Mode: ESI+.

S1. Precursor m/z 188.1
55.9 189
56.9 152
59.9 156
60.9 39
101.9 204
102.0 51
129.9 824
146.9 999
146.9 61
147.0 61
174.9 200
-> Likely inorganic or metal-containing ion. This scan alone may not settle the call. Retention time: 105 s.

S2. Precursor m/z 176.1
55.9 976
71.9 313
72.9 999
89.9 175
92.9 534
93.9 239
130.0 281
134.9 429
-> Likely inorganic or metal-containing ion. This scan alone may not settle the call. Retention time: 105 s.

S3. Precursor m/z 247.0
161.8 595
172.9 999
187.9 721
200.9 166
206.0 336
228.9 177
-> Likely inorganic or metal-containing ion. This scan alone may not settle the call. Retention time: 105 s.

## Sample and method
MS platform: ABI Sciex 5600 TripleTOF
Study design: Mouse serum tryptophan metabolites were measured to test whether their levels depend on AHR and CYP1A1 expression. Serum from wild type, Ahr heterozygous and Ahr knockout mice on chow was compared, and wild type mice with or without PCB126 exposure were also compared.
Run type: standard
Sample: chromatography: Reversed phase; ACQUITY UPLC BEH C18 (100 x 2.1mm,1.7um); material: Blood (serum)
Project: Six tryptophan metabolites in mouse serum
